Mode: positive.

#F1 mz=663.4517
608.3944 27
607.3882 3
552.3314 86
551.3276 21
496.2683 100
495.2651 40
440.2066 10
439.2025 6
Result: Likely Tris(2,4-di-tert-butylphenyl)phosphate, CC(C)(C)c1ccc(OP(=O)(Oc2ccc(C(C)(C)C)cc2C(C)(C)C)Oc2ccc(C(C)(C)C)cc2C(C)(C)C)c(C(C)(C)C)c1 (C42H63O4P, [M+H]+). Retention 21.2 min.

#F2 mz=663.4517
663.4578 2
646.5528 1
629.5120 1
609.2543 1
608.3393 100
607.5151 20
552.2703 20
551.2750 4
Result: The ion is C42H64O4P+. This scan alone may not settle the call. Much of the strong signal is not assigned to this ion. Retention 21.2 min.

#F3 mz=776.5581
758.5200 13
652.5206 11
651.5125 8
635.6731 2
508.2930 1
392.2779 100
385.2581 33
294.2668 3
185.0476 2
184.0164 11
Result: Tentative composition C45H79NO7P+. This scan alone may not settle the call. Retention 21.4 min.

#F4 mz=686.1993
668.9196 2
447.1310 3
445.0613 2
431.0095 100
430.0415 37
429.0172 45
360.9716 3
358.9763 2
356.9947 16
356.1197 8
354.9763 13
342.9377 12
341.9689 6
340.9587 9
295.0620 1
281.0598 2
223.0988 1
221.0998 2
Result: Reads as siloxane background ion. This scan alone may not settle the call. Retention 21.5 min.

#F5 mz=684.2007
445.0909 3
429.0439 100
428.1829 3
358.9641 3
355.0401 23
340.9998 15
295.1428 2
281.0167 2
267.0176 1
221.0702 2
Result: Reads as siloxane background ion. This scan alone may not settle the call. Retention 21.7 min.

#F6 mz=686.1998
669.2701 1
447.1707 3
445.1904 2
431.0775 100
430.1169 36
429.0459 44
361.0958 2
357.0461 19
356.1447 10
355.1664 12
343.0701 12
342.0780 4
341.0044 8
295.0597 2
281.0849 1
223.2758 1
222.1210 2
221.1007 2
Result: Reads as siloxane background ion. This scan alone may not settle the call. Retention 21.7 min.

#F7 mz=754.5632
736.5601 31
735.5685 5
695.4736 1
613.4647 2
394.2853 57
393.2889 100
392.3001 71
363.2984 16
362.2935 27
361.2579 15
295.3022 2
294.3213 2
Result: Tentative composition C43H79NO7P+. The selected precursor is its M+2 isotope peak. Retention 21.8 min.

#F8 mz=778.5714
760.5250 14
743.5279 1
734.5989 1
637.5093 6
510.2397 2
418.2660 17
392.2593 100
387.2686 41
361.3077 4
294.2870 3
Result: Tentative composition C45H81NO7P+. This scan alone may not settle the call. Retention 21.9 min.

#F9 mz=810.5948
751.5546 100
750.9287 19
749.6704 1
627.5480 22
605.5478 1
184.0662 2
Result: Tentative composition C44H86NNaO8P+. This scan alone may not settle the call. Retention 22.0 min.

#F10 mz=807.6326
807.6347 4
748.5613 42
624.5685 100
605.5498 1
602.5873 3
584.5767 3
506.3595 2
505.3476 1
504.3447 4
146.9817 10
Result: Fragment formulas: 748.5613 C42H80NNaO6P+, 146.9817 C2H5NaO4P+. A weak lead: SM 40:2;O2, C45H89N2O6P, [M+Na]+. Retention 22.0 min.

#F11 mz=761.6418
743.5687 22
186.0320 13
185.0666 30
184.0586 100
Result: Tentative composition C43H88N2O6P+. The selected precursor is its M+2 isotope peak. Retention 22.0 min.

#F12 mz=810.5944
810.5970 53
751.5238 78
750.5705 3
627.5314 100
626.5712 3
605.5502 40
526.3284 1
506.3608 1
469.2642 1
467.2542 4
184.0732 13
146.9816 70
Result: Tentative composition C44H86NNaO8P+. This scan alone may not settle the call. Retention 22.1 min.

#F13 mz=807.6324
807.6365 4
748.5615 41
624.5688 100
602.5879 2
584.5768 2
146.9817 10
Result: Peaks explained: 748.5615 C42H80NNaO6P+, 146.9817 C2H5NaO4P+. A weak lead: SM 40:2;O2, C45H89N2O6P, [M+Na]+. Retention 22.4 min.

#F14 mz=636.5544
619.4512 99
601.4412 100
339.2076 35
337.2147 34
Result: Tentative composition C39H74NO5+. This scan alone may not settle the call. Much of the strong signal is not assigned to this ion. Retention 22.4 min.

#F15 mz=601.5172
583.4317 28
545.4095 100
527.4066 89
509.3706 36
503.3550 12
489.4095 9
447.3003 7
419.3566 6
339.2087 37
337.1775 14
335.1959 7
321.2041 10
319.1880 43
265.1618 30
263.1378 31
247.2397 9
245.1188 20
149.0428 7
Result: Tentative composition C39H69O4+. This scan alone may not settle the call. Much of the strong signal is not assigned to this ion. Retention 22.4 min.

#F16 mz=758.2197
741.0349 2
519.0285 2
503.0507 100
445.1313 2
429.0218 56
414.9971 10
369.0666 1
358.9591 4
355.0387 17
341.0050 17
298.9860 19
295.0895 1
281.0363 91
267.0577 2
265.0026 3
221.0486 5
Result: Reads as siloxane background ion. This scan alone may not settle the call. Retention 22.6 min.

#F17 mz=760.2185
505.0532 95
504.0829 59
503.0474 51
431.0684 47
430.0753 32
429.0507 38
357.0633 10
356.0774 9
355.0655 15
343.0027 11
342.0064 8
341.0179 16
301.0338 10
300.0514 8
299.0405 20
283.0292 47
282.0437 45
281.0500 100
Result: Reads as siloxane background ion. This scan alone may not settle the call. Retention 22.6 min.

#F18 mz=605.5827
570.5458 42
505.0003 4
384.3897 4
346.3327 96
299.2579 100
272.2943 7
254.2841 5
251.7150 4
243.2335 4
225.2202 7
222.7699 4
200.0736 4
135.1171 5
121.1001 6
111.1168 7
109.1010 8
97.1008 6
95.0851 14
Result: Neutral losses: H2O + NH3 to 570.5458. Fragments with one fitting formula: 111.1168 C8H15+, 109.1010 C8H13+, 97.1008 C7H13+, 95.0851 C7H11+. Retention 22.6 min.

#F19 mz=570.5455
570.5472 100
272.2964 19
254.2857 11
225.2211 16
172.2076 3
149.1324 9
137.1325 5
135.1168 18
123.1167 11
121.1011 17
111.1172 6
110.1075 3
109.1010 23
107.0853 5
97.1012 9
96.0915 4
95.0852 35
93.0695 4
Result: Tentative composition C35H72NO4+. This scan alone may not settle the call. Retention 22.6 min.

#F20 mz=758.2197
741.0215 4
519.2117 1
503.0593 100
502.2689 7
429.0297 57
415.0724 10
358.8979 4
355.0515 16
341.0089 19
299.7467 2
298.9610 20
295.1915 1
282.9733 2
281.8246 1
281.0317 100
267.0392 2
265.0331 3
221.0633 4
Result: Reads as siloxane background ion. This scan alone may not settle the call. Retention 22.7 min.

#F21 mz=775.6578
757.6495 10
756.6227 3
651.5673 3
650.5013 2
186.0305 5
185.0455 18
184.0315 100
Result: Tentative composition C44H90N2O6P+. The selected precursor is its M+2 isotope peak. Retention 22.8 min.

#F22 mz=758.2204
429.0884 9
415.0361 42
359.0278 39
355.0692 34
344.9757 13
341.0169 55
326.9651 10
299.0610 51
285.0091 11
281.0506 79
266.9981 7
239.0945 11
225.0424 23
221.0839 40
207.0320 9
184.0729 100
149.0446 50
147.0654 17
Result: Fragments with one fitting formula: 149.0446 C5H9O5+, 147.0654 C6H11O4+. Retention 22.9 min.

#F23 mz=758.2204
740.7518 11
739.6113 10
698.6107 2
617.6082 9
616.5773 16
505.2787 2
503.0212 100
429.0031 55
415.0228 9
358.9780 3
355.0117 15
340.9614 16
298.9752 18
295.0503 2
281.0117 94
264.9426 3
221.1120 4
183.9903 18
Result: Reads as siloxane background ion. This scan alone may not settle the call. Retention 22.9 min.

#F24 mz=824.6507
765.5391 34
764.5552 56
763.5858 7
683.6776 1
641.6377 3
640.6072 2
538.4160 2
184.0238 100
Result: Tentative composition C48H91NO7P+. This scan alone may not settle the call. Retention 22.9 min.

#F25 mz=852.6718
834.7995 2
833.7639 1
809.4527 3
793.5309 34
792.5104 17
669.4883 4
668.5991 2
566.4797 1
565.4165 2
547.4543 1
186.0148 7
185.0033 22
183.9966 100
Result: Tentative composition C50H93NO7P+. The selected precursor is its M+2 isotope peak. Retention 22.9 min.

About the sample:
Organism: Homo sapiens
Mass spectrometer: LTQ Velos ETD
Study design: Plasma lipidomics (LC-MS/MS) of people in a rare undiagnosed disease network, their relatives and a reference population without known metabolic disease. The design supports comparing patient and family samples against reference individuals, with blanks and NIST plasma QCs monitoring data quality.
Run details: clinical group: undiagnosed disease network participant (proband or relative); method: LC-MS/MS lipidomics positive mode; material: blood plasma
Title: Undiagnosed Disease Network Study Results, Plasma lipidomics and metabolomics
